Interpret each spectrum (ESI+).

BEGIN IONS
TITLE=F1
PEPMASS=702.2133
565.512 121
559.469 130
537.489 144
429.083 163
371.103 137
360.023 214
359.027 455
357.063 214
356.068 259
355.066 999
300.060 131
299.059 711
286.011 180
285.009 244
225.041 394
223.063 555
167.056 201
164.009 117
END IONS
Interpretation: Reads as siloxane background ion. Estimated probability 0.95. RT 8.6 min.

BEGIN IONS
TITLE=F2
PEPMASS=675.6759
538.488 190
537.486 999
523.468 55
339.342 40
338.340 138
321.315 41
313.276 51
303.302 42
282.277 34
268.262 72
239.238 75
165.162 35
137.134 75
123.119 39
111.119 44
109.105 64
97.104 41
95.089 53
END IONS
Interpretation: The ion is C44H87N2O2+. Some main peaks are unassigned, so the spectrum may be mixed. RT 8.4 min.

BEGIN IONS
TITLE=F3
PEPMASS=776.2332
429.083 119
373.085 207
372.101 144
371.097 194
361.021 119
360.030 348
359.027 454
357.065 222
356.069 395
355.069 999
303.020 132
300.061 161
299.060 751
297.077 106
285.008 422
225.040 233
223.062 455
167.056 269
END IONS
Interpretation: Reads as siloxane background ion. Estimated probability 0.95. RT 9.0 min.

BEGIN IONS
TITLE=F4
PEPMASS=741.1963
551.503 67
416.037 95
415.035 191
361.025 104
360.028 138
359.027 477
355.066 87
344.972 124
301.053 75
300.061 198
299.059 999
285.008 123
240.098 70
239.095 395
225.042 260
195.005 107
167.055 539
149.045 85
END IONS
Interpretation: Reads as siloxane background ion. Estimated probability 0.95. RT 9.0 min.

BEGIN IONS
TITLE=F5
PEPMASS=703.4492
703.459 65 precursor
701.423 52
566.506 44
565.518 100
531.435 37
510.461 65
509.457 103
475.238 36
299.261 38
289.236 31
195.002 999 C3H9NaO6P+
187.093 39
125.092 37
125.064 33
124.089 31
111.120 64
109.102 37
107.974 30
END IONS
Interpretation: Tentative composition C35H69NaO10P+. RT 9.4 min.

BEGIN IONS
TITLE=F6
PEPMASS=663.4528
663.456 61 precursor
609.394 17
608.392 94
607.387 233
553.331 26
552.330 198
551.326 500 C34H48O4P+
497.268 65
496.267 317
495.263 999 C30H40O4P+
441.204 11
440.203 106
439.200 335
384.144 15
383.136 98
363.166 22
327.074 22
307.110 11
END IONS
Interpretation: The ion is C42H64O4P+. A better scan would help confirm this. Estimated probability 0.95. RT 10.2 min.

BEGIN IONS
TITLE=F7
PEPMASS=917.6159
753.460 44 C44H65O10+
675.349 35
581.242 51 C32H37O10+
563.231 48 C32H35O9+
537.482 38
528.306 71
527.300 175 C31H43O7+
472.237 83
471.237 217
416.176 106
415.172 257 C30H23O2+
261.177 36
260.172 237
259.168 999 C17H23O2+
219.177 36
203.104 97
198.976 50
195.001 40
END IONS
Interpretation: Likely CC(C)(C)c1cc(CCC(=O)OCC(CO)(COC(=O)CCc2cc(C(C)(C)C)c(O)c(C(C)(C)C)c2)COC(=O)CCc2cc(C(C)(C)C)c(O)c(C(C)(C)C)c2)cc(C(C)(C)C)c1O (C56H84O10, [M+H]+). Estimated probability 0.71. RT 8.7 min.
Possible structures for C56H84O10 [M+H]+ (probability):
CC(C)(C)c1cc(CCC(=O)OCC(CO)(COC(=O)CCc2cc(C(C)(C)C)c(O)c(C(C)(C)C)c2)COC(=O)CCc2cc(C(C)(C)C)c(O)c(C(C)(C)C)c2)cc(C(C)(C)C)c1O: 0.71
not listed: 0.29

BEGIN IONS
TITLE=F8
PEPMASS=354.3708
354.372 999 precursor
285.296 106
284.294 504 C18H38NO+
284.243 11
283.095 9
245.158 9
201.204 9
191.145 9
184.114 9
181.208 9
163.150 13
153.164 11
144.061 9
137.131 11
123.121 9
107.085 19
102.094 24
95.027 14
END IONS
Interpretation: [M+H]+ of C23H47NO; a weak lead is amylamine-C18:0, CCCCCCCCCCCCCCCCCC(=O)NCCCCC or something close to it. A better scan would help confirm this. Estimated probability 0.69. RT 8.7 min.
Possible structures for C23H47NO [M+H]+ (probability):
amylamine-C18:0, CCCCCCCCCCCCCCCCCC(=O)NCCCCC: 0.20
N-(3-methylbutyl)octadecanamide, CCCCCCCCCCCCCCCCCC(=O)NCCC(C)C: 0.07
not listed: 0.73

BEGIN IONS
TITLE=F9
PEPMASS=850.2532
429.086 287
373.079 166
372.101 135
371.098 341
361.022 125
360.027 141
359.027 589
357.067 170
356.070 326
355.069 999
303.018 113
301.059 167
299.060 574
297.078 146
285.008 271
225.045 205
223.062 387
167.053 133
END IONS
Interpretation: Reads as siloxane background ion. Estimated probability 0.95. RT 9.4 min.

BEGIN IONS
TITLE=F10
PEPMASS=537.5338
300.308 27
299.304 142 C18H39N2O+
284.287 15
283.281 180
282.278 999 C18H36NO+
281.295 120 C18H37N2+
254.247 13
END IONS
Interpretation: [M+H]+ of C34H68N2O2; a weak lead is N-[2-(hexadecanoylamino)ethyl]hexadecanamide, CCCCCCCCCCCCCCCC(=O)NCCNC(=O)CCCCCCCCCCCCCCC or something close to it. Estimated probability 0.68. RT 10.5 min.
Possible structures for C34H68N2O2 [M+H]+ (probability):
N-[2-(hexadecanoylamino)ethyl]hexadecanamide, CCCCCCCCCCCCCCCC(=O)NCCNC(=O)CCCCCCCCCCCCCCC: 0.68
not listed: 0.32

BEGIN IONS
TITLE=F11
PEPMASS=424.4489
424.449 999 precursor
350.172 11
270.275 25
266.973 10
257.269 37
256.263 285 C16H34NO+
256.216 20
237.114 12
235.130 13
228.233 20 C14H30NO+
210.929 13
200.199 16
163.075 13
153.023 15
125.070 16
123.043 17
100.078 10
99.042 13
END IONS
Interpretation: [M+H]+ of C28H57NO; probably N-dodecylhexadecanamide, CCCCCCCCCCCCCCCC(=O)NCCCCCCCCCCCC or a near isomer. Estimated probability 0.71. RT 9.9 min.
Possible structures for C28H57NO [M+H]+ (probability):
N-dodecylhexadecanamide, CCCCCCCCCCCCCCCC(=O)NCCCCCCCCCCCC: 0.71
not listed: 0.29

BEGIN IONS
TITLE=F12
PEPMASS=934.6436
693.361 169 C40H53O10+
675.353 297
640.425 191 C38H58NO7+
639.431 172 C39H59O7+
638.302 164 C35H44NO10+
637.299 322 C36H45O10+
619.286 268
582.237 220 C31H36NO10+
581.240 458 C32H37O10+
537.491 152 C34H65O4+
528.307 308
527.298 950 C31H43O7+
472.237 246 C26H34NO7+
471.239 939 C27H35O7+
416.176 230
415.172 999 C30H23O2+
259.167 218
219.182 192
END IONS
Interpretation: Tentative composition C56H88NO10+. A better scan would help confirm this. Estimated probability 0.84. RT 8.7 min.

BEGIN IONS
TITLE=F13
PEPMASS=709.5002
565.516 57
551.500 33
551.326 38
539.505 83 C34H67O4+
538.494 288
537.486 999 C34H65O4+
537.404 41
313.274 86 C19H37O3+
300.259 59
299.257 44 C18H35O3+
239.235 53
226.227 38
225.220 102
221.230 36
155.013 35
137.132 38
109.104 123
95.090 53
END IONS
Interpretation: Ion C37H74O10P+, likely [M+H]+ of C37H73O10P; structure open. Class: Glycerophospholipids. Estimated probability 0.86. RT 9.7 min.

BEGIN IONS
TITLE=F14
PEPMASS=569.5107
552.500 100
551.503 348 C35H67O4+
341.300 296
328.291 209
327.288 542 C20H39O3+
313.274 385 C19H37O3+
300.259 236
299.257 999 C18H35O3+
285.238 619
282.282 78
275.259 76 C16H35O3+
243.226 144
235.240 71
229.218 82 C14H29O2+
137.134 105 C10H17+
123.113 109
97.105 82
95.089 178
END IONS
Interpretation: Tentative composition C35H69O5+. RT 9.4 min.

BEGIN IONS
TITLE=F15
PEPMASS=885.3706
885.374 493 precursor
808.332 131
807.323 406 C47H53O8P2+
769.286 78 C47H47O6P2+
768.298 157
767.292 378
729.275 128 C41H47O8P2+
690.241 116
689.244 353
650.215 152
649.208 314
611.197 79
571.167 125
495.134 158
455.101 100
377.047 133
337.020 49
119.088 999
END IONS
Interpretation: Tentative composition C53H59O8P2+. Estimated probability 0.68. RT 8.3 min.

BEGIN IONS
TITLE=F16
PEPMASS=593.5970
593.595 12 precursor
338.333 24
328.341 38
327.335 119 C20H43N2O+
313.313 11
312.317 18
311.314 180
310.309 999 C20H40NO+
309.327 155 C20H41N2+
282.276 16
223.092 18
END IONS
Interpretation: [M+H]+ of C38H76N2O2; probably CCCCCCCCCCCCCCCCCC(=O)NCCNC(=O)CCCCCCCCCCCCCCCCC or a near isomer. Estimated probability 0.75. RT 9.6 min.
Possible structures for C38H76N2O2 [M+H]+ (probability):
CCCCCCCCCCCCCCCCCC(=O)NCCNC(=O)CCCCCCCCCCCCCCCCC: 0.75
not listed: 0.25

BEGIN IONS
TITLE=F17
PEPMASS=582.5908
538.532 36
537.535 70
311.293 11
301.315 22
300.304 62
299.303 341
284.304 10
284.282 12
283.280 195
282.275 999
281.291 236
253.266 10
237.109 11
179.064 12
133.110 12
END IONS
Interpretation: Tentative composition C36H76N3O2+. A better scan would help confirm this. Some main peaks are unassigned, so the spectrum may be mixed. RT 10.4 min.

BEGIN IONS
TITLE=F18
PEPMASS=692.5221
552.515 27
551.508 144 C35H67O4+
539.497 68
538.495 358
537.490 999 C34H65O4+
523.478 24
299.259 62 C18H35O3+
296.296 23
239.246 32
225.220 57 C15H29O+
207.213 28
195.006 31
156.046 30
138.036 33
137.130 42
123.122 94
109.104 81
95.088 76
END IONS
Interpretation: The ion is C37H75NO8P+. A better scan would help confirm this. Estimated probability 0.96. RT 8.6 min.

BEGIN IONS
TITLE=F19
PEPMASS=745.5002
745.490 118
607.529 28
573.473 57 C33H65O7+
552.540 29
552.491 63
551.492 129
549.444 29
461.279 31
401.208 41
395.329 30
327.287 46
210.976 74
197.075 39
195.103 32
195.002 999 C3H9NaO6P+
176.995 70
109.108 44
95.090 45
END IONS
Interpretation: Tentative composition C38H75NaO10P+. RT 9.9 min.

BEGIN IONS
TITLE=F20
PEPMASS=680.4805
665.445 31
664.456 84 C41H63NO4P+
663.450 167 C42H64O4P+
609.403 56
608.392 202
607.386 565
563.458 22
553.331 60
552.330 285
551.324 766
497.271 81
496.265 307
496.211 23
495.264 999 C30H40O4P+
495.186 24
440.200 42 C25H31NO4P+
439.203 177 C26H32O4P+
383.138 65
END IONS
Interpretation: Tentative composition C42H67NO4P+. Class: Organic phosphoric acids and derivatives. Estimated probability 0.86. RT 10.3 min.

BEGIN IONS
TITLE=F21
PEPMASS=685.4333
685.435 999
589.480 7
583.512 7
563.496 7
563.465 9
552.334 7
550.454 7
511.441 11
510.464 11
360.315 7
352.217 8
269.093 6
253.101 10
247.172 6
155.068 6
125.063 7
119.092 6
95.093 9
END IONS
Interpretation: Tentative composition C42H63NaO4P+. Another ion of the same compound would help confirm this. RT 10.2 min.

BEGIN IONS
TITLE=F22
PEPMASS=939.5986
939.600 999
937.596 23
661.405 14 C39H58NaO7+
640.434 13
638.305 19
637.293 15
583.247 14
581.240 14
537.486 16
529.306 20
528.305 35
527.301 37
473.248 16
472.240 37
471.236 34
416.177 42
415.172 41
219.173 19
END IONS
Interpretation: Tentative composition C56H84NaO10+. Estimated probability 0.57. RT 8.7 min.
Possible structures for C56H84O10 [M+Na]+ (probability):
CC(C)(C)c1cc(CCC(=O)OCC(CO)(COC(=O)CCc2cc(C(C)(C)C)c(O)c(C(C)(C)C)c2)COC(=O)CCc2cc(C(C)(C)C)c(O)c(C(C)(C)C)c2)cc(C(C)(C)C)c1O: 0.38
not listed: 0.62

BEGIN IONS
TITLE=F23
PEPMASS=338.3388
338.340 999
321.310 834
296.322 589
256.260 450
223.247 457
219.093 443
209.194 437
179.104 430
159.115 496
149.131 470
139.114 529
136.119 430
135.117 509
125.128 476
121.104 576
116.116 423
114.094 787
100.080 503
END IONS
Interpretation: Tentative composition C22H44NO+. A better scan would help confirm this. Some main peaks are unassigned, so the spectrum may be mixed. RT 9.0 min.

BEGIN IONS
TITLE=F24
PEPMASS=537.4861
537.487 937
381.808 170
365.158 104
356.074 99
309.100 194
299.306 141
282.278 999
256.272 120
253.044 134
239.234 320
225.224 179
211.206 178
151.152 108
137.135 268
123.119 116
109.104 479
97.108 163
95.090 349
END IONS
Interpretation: Tentative composition C34H65O4+. Some main peaks are unassigned, so the spectrum may be mixed. RT 9.6 min.

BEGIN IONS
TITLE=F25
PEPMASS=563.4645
310.307 57
291.158 58 C17H23O4+
282.281 56
265.180 38
263.164 34
238.114 73
237.111 496 C13H17O4+
231.138 78 C15H19O2+
225.115 40 C12H17O4+
219.099 69
210.121 125
209.117 999 C12H17O3+
207.101 129 C12H15O3+
191.106 85 C12H15O2+
181.051 61 C9H9O4+
153.056 74 C8H9O3+
149.096 41 C10H13O+
111.045 48 C6H7O2+
END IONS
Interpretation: Ion C35H63O5+, likely [M+H]+ of C35H62O5; structure open. A better scan would help confirm this. Estimated probability 0.90. RT 10.0 min.

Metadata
Species: Bacillus subtilis
Instrument: maXis
Strain: EA-CB0015
Genotype: morphotype S
Title: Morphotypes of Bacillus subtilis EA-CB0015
Tags: Bacillus subtilis, Morphotype B. subtilis
